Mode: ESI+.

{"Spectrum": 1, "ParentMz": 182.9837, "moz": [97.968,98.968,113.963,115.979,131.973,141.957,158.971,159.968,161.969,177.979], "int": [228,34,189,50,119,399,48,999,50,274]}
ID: Likely inorganic or metal-containing ion. RT 888 s.

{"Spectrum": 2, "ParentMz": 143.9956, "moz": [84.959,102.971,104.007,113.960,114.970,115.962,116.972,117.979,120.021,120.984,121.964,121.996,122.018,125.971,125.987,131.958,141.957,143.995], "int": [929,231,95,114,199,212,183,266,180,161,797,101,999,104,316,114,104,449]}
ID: Likely inorganic or metal-containing ion. RT 888 s.

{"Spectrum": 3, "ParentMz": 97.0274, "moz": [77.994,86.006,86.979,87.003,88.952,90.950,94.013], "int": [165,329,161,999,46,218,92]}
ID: Tentative composition C5H5O2+. This scan alone may not settle the call. RT 888 s.

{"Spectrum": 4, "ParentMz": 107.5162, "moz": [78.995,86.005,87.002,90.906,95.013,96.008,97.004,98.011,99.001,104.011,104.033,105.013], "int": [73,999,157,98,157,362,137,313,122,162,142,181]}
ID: Unassigned. RT 889 s.

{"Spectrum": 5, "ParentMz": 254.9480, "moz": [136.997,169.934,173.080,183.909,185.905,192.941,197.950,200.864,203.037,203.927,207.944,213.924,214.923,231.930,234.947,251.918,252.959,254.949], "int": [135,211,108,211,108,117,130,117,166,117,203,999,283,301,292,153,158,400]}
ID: Tentative composition C7H6Cl3N2O2+. This scan alone may not settle the call. Much of the strong signal is not assigned to this ion. RT 890 s.

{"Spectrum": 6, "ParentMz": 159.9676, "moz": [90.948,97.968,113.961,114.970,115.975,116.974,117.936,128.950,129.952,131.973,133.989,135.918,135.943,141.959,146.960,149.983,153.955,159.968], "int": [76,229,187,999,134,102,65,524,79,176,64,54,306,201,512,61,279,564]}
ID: Likely inorganic or metal-containing ion. RT 893 s.

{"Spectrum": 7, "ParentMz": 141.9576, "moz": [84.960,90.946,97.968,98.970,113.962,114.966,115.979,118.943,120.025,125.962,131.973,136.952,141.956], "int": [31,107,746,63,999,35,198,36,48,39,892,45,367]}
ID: Likely inorganic or metal-containing ion. RT 894 s.

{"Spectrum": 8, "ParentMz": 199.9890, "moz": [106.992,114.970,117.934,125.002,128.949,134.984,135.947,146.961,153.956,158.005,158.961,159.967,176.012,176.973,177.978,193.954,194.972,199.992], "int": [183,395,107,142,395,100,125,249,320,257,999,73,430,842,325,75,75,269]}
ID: Likely inorganic or metal-containing ion. RT 895 s.

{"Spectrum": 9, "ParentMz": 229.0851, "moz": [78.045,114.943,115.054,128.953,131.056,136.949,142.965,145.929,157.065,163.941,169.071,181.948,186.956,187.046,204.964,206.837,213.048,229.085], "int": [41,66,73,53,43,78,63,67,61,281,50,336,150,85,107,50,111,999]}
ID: The ion is C14H13O3+. This scan alone may not settle the call. RT 898 s.

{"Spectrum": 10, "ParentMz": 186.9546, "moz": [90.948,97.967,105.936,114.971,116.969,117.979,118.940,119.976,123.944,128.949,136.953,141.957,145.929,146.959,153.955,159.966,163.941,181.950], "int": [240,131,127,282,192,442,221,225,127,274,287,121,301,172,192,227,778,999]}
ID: Likely inorganic or metal-containing ion. RT 900 s.

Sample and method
Organism: Citrus sinensis
Acquired on: maXis 4G
Preparation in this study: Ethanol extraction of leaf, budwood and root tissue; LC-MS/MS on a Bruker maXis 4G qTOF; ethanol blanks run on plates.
Extract: ethanol
Material: Budwood
Strain: Temple scion
Setting: orchard grove
Genotype: rootstock Cleopatra Mandarin
Disease rating: 3
Study: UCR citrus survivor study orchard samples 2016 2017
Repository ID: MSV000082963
